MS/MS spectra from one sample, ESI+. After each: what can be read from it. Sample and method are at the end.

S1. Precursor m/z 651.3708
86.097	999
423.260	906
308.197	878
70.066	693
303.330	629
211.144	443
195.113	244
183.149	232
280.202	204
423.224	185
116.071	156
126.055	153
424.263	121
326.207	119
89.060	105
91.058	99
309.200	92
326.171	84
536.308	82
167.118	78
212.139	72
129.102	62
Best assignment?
Best ion formula, uncertain: C31H51N6O9+. Observed at 12.2 min.
Peak assignments: m/z 70.066 C4H8N+; m/z 86.097 C5H12N+; m/z 116.071 C5H10NO2+; m/z 126.055 C6H8NO2+; m/z 129.102 C6H13N2O+; m/z 167.118 C9H15N2O+; m/z 183.149 C10H19N2O+; m/z 195.113 C10H15N2O2+; m/z 211.144 C11H19N2O2+; m/z 212.139 C10H18N3O2+; m/z 280.202 C15H26N3O2+; m/z 308.197 C16H26N3O3+; m/z 326.171 C15H24N3O5+; m/z 326.207 C16H28N3O4+; m/z 423.224 C20H31N4O6+; m/z 536.308 C26H42N5O7+ (C5H9NO2 lost)

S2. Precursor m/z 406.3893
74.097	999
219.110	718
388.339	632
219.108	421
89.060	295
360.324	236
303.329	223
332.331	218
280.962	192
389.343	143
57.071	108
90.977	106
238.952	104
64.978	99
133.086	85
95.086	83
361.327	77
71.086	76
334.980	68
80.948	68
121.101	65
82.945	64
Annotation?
Fragments with one fitting formula: 133.086 C6H13O3+, 121.101 C9H13+, 95.086 C7H11+, 89.060 C4H9O2+, 74.097 C4H12N+, 71.086 C5H11+, 57.071 C4H9+. Observed at 36.1 min.

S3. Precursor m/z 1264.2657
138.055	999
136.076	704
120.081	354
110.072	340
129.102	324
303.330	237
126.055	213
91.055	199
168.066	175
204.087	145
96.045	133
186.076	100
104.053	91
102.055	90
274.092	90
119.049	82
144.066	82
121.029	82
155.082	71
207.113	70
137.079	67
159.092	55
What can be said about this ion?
Fragments with one fitting formula: 159.092 C10H11N2+, 155.082 C7H11N2O2+, 144.066 C6H10NO3+, 138.055 C7H8NO2+, 136.076 C8H10NO+, 129.102 C6H13N2O+, 126.055 C6H8NO2+, 120.081 C8H10N+, 110.072 C5H8N3+, 102.055 C4H8NO2+, 96.045 C5H6NO+, 91.055 C7H7+. Observed at 26.2 min.

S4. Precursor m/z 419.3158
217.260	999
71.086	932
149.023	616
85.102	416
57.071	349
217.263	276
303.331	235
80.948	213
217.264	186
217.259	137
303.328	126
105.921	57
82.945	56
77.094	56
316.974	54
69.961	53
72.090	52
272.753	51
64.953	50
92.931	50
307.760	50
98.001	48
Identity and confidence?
Ion C26H43O4+, likely [M+H]+ of C26H42O4; structure open. Observed at 17.6 min.
Peak assignments: m/z 57.071 C4H9+; m/z 71.086 C5H11+; m/z 85.102 C6H13+; m/z 149.023 C8H5O3+
Structure candidates for C26H42O4 [M+H]+, most likely first: Maxacalcitol, C=C1C(=CC=C2CCCC3(C)C2CCC3C(C)OCCC(C)(C)O)CC(O)CC1O 43%; Diisononyl phthalate, CC(C)CCCCCCOC(=O)c1ccccc1C(=O)OCCCCCCC(C)C 9%; Octyl decyl phthalate, CCCCCCCCCCOC(=O)c1ccccc1C(=O)OCCCCCCCC 9%; Dinonyl phthalate, CCCCCCCCCOC(=O)c1ccccc1C(=O)OCCCCCCCCC 3%; none of these 36%

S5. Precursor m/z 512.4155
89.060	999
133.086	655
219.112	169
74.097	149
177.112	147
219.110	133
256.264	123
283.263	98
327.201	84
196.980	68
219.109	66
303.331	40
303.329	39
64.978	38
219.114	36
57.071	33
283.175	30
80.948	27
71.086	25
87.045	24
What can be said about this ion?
[M+NH4]+ of C26H54O8; a weak lead is Dodecylheptaglycol, CCCCCCCCCCCCOCCOCCOCCOCCOCCOCCOCCO or something close to it. Observed at 36.4 min.
Peak assignments: m/z 89.060 C4H9O2+; m/z 133.086 C6H13O3+; m/z 177.112 C8H17O4+; m/z 256.264 C16H34NO+; m/z 327.201 C14H31O8+ (C12H27N lost)
Structure candidates for C26H54O8 [M+NH4]+, most likely first: Dodecylheptaglycol, CCCCCCCCCCCCOCCOCCOCCOCCOCCOCCOCCO 34%; none of these 66%

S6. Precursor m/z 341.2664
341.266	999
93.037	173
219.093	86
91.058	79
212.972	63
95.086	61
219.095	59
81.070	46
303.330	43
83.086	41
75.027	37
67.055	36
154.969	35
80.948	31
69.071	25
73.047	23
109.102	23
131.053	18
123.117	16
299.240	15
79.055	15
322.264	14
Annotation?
Fragments with one fitting formula: 123.117 C9H15+, 109.102 C8H13+, 95.086 C7H11+, 83.086 C6H11+, 81.070 C6H9+, 79.055 C6H7+, 69.071 C5H9+, 67.055 C5H7+. Observed at 34.0 min.

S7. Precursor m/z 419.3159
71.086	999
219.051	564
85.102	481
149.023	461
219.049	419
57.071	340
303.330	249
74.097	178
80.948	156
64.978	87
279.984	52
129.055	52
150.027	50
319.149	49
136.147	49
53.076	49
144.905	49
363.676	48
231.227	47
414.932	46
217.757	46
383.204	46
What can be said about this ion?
Ion C26H43O4+, likely [M+H]+ of C26H42O4; structure open. Class: Benzene and substituted derivatives. A better scan would help confirm this. Observed at 21.0 min.
Peak assignments: m/z 57.071 C4H9+; m/z 71.086 C5H11+; m/z 85.102 C6H13+; m/z 129.055 C6H9O3+; m/z 149.023 C8H5O3+
Structure candidates for C26H42O4 [M+H]+, most likely first: Diisononyl phthalate, CC(C)CCCCCCOC(=O)c1ccccc1C(=O)OCCCCCCC(C)C 23%; Maxacalcitol, C=C1C(=CC=C2CCCC3(C)C2CCC3C(C)OCCC(C)(C)O)CC(O)CC1O 16%; Bis(3,5,5-trimethylhexyl) phthalate, CC(CCOC(=O)c1ccccc1C(=O)OCCC(C)CC(C)(C)C)CC(C)(C)C 7%; CC(C)CCCCCCCOC(=O)c1ccccc1C(=O)OCCCCCC(C)C 4%; bis(3,3,5-trimethylhexyl) benzene-1,2-dicarboxylate, CC(C)CC(C)(C)CCOC(=O)c1ccccc1C(=O)OCCC(C)(C)CC(C)C 3%; none of these 47%

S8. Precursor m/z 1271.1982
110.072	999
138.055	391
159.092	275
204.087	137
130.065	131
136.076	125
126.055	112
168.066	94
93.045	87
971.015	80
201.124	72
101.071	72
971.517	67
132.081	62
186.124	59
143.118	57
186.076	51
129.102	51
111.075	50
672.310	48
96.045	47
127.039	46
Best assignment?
Fragments with one fitting formula: 168.066 C8H10NO3+, 159.092 C10H11N2+, 143.118 C7H15N2O+, 138.055 C7H8NO2+, 136.076 C8H10NO+, 132.081 C9H10N+, 130.065 C9H8N+, 129.102 C6H13N2O+, 126.055 C6H8NO2+, 110.072 C5H8N3+, 101.071 C4H9N2O+, 93.045 C5H5N2+. Observed at 28.0 min.

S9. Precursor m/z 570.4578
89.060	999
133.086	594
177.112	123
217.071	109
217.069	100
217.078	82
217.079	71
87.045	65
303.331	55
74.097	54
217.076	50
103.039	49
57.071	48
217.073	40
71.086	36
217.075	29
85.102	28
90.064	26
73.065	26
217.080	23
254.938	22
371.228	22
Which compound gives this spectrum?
Best ion formula, uncertain: C29H64NO9+. Observed at 34.7 min.
Peak assignments: m/z 57.071 C4H9+; m/z 87.045 C4H7O2+; m/z 89.060 C4H9O2+; m/z 103.039 C4H7O3+; m/z 133.086 C6H13O3+; m/z 177.112 C8H17O4+; m/z 217.071 C9H13O6+

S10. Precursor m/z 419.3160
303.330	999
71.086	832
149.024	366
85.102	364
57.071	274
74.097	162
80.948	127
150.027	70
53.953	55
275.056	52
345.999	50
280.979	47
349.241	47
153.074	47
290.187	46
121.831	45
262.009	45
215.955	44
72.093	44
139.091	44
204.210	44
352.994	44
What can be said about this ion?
Ion C26H43O4+, likely [M+H]+ of C26H42O4; structure open. Observed at 19.9 min.
Peak assignments: m/z 57.071 C4H9+; m/z 71.086 C5H11+; m/z 85.102 C6H13+; m/z 149.024 C8H5O3+
Structure candidates for C26H42O4 [M+H]+, most likely first: Diisononyl phthalate, CC(C)CCCCCCOC(=O)c1ccccc1C(=O)OCCCCCCC(C)C 25%; Maxacalcitol, C=C1C(=CC=C2CCCC3(C)C2CCC3C(C)OCCC(C)(C)O)CC(O)CC1O 18%; Bis(3,5,5-trimethylhexyl) phthalate, CC(CCOC(=O)c1ccccc1C(=O)OCCC(C)CC(C)(C)C)CC(C)(C)C 7%; CC(C)CCCCCCCOC(=O)c1ccccc1C(=O)OCCCCCC(C)C 5%; bis(3,3,5-trimethylhexyl) benzene-1,2-dicarboxylate, CC(C)CC(C)(C)CCOC(=O)c1ccccc1C(=O)OCCC(C)(C)CC(C)C 3%; none of these 42%

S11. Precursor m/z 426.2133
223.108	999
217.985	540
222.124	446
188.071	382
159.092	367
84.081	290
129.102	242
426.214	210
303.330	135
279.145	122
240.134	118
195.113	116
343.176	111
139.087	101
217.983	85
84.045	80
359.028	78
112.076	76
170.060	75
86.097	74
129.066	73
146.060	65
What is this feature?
[M+H-H2O]+ of C22H29N5O5; a weak lead is NCCCCC(NC(=O)C1CCC(=O)N1)C(=O)NC(Cc1c[nH]c2ccccc12)C(=O)O or something close to it. Observed at 8.7 min.
Peak assignments: m/z 84.045 C4H6NO+; m/z 84.081 C5H10N+; m/z 86.097 C5H12N+; m/z 112.076 C6H10NO+; m/z 129.066 C5H9N2O2+; m/z 129.102 C6H13N2O+; m/z 139.087 C7H11N2O+; m/z 146.060 C9H8NO+; m/z 159.092 C10H11N2+; m/z 170.060 C11H8NO+; m/z 188.071 C11H10NO2+; m/z 195.113 C10H15N2O2+; m/z 222.124 C11H16N3O2+; m/z 223.108 C11H15N2O3+; m/z 240.134 C11H18N3O3+ (C11H10N2O lost); m/z 279.145 C13H19N4O3+ (C9H9NO lost); m/z 343.176 C18H23N4O3+ (C4H5NO lost); m/z 426.214 C22H28N5O4+ (precursor)
Structure candidates for C22H29N5O5 [M+H-H2O]+, most likely first: NCCCCC(NC(=O)C1CCC(=O)N1)C(=O)NC(Cc1c[nH]c2ccccc12)C(=O)O 69%; none of these 31%

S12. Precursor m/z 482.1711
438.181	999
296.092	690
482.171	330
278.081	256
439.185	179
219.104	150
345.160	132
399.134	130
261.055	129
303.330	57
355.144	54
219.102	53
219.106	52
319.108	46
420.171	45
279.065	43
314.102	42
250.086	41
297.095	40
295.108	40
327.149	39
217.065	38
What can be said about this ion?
Mass differences fit CO2 to 438.181. Candidate ion formulas, none certain: C28H24N3O5+ (score 0.59, explains 82%). Under C28H24N3O5+: main product ions: 438.181 C27H24N3O3+, 420.171 C27H22N3O2+, 399.134 C24H19N2O4+, 355.144 C23H19N2O2+, 345.160 C22H21N2O2+, 319.108 C19H15N2O3+, 314.102 C17H16NO5+, 296.092 C17H14NO4+, 279.065 C17H11O4+, 278.081 C17H12NO3+, 261.055 C17H9O3+, 250.086 C16H12NO2+, 219.102 C13H15O3+. Observed at 8.7 min.

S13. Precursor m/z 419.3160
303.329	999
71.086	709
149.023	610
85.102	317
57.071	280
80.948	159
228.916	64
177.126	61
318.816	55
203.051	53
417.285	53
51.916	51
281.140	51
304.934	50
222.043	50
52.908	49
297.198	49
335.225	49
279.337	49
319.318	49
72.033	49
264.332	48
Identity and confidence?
Ion C26H43O4+, likely [M+H]+ of C26H42O4; structure open. Observed at 18.2 min.
Peak assignments: m/z 57.071 C4H9+; m/z 71.086 C5H11+; m/z 85.102 C6H13+; m/z 149.023 C8H5O3+
Structure candidates for C26H42O4 [M+H]+, most likely first: Diisononyl phthalate, CC(C)CCCCCCOC(=O)c1ccccc1C(=O)OCCCCCCC(C)C 25%; Maxacalcitol, C=C1C(=CC=C2CCCC3(C)C2CCC3C(C)OCCC(C)(C)O)CC(O)CC1O 18%; Bis(3,5,5-trimethylhexyl) phthalate, CC(CCOC(=O)c1ccccc1C(=O)OCCC(C)CC(C)(C)C)CC(C)(C)C 7%; CC(C)CCCCCCCOC(=O)c1ccccc1C(=O)OCCCCCC(C)C 5%; bis(3,3,5-trimethylhexyl) benzene-1,2-dicarboxylate, CC(C)CC(C)(C)CCOC(=O)c1ccccc1C(=O)OCCC(C)(C)CC(C)C 3%; none of these 42%

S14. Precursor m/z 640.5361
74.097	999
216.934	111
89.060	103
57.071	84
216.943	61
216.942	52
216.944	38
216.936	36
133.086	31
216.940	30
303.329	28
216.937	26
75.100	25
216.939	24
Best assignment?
Fragments with one fitting formula: 89.060 C4H9O2+, 74.097 C4H12N+, 57.071 C4H9+. Observed at 34.7 min.

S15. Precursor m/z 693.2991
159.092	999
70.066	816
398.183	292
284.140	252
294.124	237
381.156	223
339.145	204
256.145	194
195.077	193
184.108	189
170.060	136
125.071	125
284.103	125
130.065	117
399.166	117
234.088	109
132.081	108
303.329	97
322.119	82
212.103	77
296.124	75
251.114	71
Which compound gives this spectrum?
Best ion formula, uncertain: C33H41N8O9+. Observed at 11.4 min.
Peak assignments: m/z 70.066 C4H8N+; m/z 125.071 C6H9N2O+; m/z 130.065 C9H8N+; m/z 132.081 C9H10N+; m/z 159.092 C10H11N2+; m/z 170.060 C11H8NO+; m/z 184.108 C8H14N3O2+; m/z 195.077 C9H11N2O3+; m/z 212.103 C9H14N3O3+; m/z 234.088 C11H12N3O3+; m/z 256.145 C15H18N3O+; m/z 284.103 C15H14N3O3+; m/z 284.140 C16H18N3O2+; m/z 294.124 C17H16N3O2+; m/z 296.124 C13H18N3O5+; m/z 322.119 C18H16N3O3+

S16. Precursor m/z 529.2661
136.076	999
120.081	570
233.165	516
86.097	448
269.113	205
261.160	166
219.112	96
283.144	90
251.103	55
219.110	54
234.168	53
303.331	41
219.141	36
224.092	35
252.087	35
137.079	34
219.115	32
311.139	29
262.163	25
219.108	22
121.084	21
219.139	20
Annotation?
Ion C27H37N4O7+, likely [M+H]+ of C27H36N4O7; structure open. Observed at 10.4 min.
Peak assignments: m/z 86.097 C5H12N+; m/z 120.081 C8H10N+; m/z 136.076 C8H10NO+; m/z 219.110 C7H15N4O4+; m/z 233.165 C14H21N2O+; m/z 251.103 C12H15N2O4+; m/z 261.160 C15H21N2O2+; m/z 269.113 C12H17N2O5+; m/z 283.144 C17H19N2O2+

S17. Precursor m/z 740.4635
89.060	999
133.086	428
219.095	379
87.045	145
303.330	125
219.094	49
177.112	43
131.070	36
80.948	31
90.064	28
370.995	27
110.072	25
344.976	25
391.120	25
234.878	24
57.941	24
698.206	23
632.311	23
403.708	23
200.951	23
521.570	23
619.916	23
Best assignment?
[M+NH4]+ of C32H66O17; best candidate, uncertain: HO-PEG16-OH, OCCOCCOCCOCCOCCOCCOCCOCCOCCOCCOCCOCCOCCOCCOCCOCCO. Observed at 12.3 min.
Peak assignments: m/z 87.045 C4H7O2+; m/z 89.060 C4H9O2+; m/z 133.086 C6H13O3+; m/z 177.112 C8H17O4+
Structure candidates for C32H66O17 [M+NH4]+, most likely first: HO-PEG16-OH, OCCOCCOCCOCCOCCOCCOCCOCCOCCOCCOCCOCCOCCOCCOCCOCCO 59%; CCOC(O)COCCOCCOCCOCCOCCOCCOCCOCCOCCOCCOCCOCCOCCOCCO 3%; none of these 38%

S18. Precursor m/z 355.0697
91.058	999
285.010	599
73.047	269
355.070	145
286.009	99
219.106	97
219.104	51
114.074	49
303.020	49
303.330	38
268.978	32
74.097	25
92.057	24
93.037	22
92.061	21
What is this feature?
Reads as siloxane background ion. Observed at 8.5 min.

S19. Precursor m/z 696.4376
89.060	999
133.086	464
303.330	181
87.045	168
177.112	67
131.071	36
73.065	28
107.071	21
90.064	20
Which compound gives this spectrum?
Likely HO-PEG15-OH, OCCOCCOCCOCCOCCOCCOCCOCCOCCOCCOCCOCCOCCOCCOCCO (C30H62O16, [M+NH4]+). Class: Organooxygen compounds. Observed at 11.8 min.
Peak assignments: m/z 87.045 C4H7O2+; m/z 89.060 C4H9O2+ (*CCOCCO); m/z 133.086 C6H13O3+ (*CCOCCOCCO); m/z 177.112 C8H17O4+ (*CCOCCOCCOCCO)
Structure candidates for C30H62O16 [M+NH4]+, most likely first: HO-PEG15-OH, OCCOCCOCCOCCOCCOCCOCCOCCOCCOCCOCCOCCOCCOCCOCCO 87%; none of these 13%

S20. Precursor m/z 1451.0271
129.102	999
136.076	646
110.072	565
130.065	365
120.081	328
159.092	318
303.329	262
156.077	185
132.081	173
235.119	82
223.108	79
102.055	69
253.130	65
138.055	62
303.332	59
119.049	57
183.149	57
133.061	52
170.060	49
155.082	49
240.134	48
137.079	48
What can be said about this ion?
Fragments with one fitting formula: 159.092 C10H11N2+, 156.077 C6H10N3O2+, 138.055 C7H8NO2+, 136.076 C8H10NO+, 132.081 C9H10N+, 130.065 C9H8N+, 129.102 C6H13N2O+, 120.081 C8H10N+, 110.072 C5H8N3+, 102.055 C4H8NO2+. Observed at 23.9 min.

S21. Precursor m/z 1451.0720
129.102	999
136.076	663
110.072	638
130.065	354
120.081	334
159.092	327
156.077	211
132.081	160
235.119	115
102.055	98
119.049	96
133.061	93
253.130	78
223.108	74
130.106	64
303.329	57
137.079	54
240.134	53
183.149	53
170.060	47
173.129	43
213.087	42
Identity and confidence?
Fragments with one fitting formula: 159.092 C10H11N2+, 156.077 C6H10N3O2+, 136.076 C8H10NO+, 132.081 C9H10N+, 130.065 C9H8N+, 129.102 C6H13N2O+, 120.081 C8H10N+, 110.072 C5H8N3+, 102.055 C4H8NO2+. Observed at 23.0 min.

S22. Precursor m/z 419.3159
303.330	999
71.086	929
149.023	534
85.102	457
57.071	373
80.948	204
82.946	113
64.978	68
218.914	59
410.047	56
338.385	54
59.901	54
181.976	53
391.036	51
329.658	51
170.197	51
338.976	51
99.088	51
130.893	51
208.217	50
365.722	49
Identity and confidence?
Ion C26H43O4+, likely [M+H]+ of C26H42O4; structure open. Class: Benzene and substituted derivatives. Observed at 20.5 min.
Peak assignments: m/z 57.071 C4H9+; m/z 71.086 C5H11+; m/z 85.102 C6H13+; m/z 149.023 C8H5O3+
Structure candidates for C26H42O4 [M+H]+, most likely first: Diisononyl phthalate, CC(C)CCCCCCOC(=O)c1ccccc1C(=O)OCCCCCCC(C)C 25%; Maxacalcitol, C=C1C(=CC=C2CCCC3(C)C2CCC3C(C)OCCC(C)(C)O)CC(O)CC1O 18%; Bis(3,5,5-trimethylhexyl) phthalate, CC(CCOC(=O)c1ccccc1C(=O)OCCC(C)CC(C)(C)C)CC(C)(C)C 7%; CC(C)CCCCCCCOC(=O)c1ccccc1C(=O)OCCCCCC(C)C 5%; bis(3,3,5-trimethylhexyl) benzene-1,2-dicarboxylate, CC(C)CC(C)(C)CCOC(=O)c1ccccc1C(=O)OCCC(C)(C)CC(C)C 3%; none of these 42%

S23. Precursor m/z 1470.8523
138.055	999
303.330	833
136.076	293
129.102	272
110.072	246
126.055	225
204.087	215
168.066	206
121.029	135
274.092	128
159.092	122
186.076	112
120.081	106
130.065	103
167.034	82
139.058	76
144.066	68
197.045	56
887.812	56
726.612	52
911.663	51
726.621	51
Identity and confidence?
Fragments with one fitting formula: 159.092 C10H11N2+, 144.066 C6H10NO3+, 138.055 C7H8NO2+, 136.076 C8H10NO+, 130.065 C9H8N+, 129.102 C6H13N2O+, 126.055 C6H8NO2+, 120.081 C8H10N+, 110.072 C5H8N3+. Observed at 22.1 min.

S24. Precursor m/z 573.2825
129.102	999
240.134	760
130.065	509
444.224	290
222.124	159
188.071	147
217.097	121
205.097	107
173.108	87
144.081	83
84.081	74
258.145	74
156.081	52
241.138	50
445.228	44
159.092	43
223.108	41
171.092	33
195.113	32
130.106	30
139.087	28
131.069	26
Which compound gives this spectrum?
Fragments with one fitting formula: 173.108 C11H13N2+, 156.081 C11H10N+, 144.081 C10H10N+, 130.065 C9H8N+, 129.102 C6H13N2O+, 84.081 C5H10N+. Observed at 17.2 min.

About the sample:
Source: Vipera
Instrument: Q Exactive HF
Study design: Top-down proteomics of venoms from twelve Turkish viper species. Each venom was analysed native and after reduction with TCEP to characterise venom proteoforms including disulfide-bonded ones.
Preparation in this study: Venom samples analysed native or reduced with TCEP; top-down LC-MS/MS on Q Exactive HF.
Material: venom
Treatment: native (not reduced)
Dataset: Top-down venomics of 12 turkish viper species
Keywords: Venom, Top-down proteomics, Top-down venomics
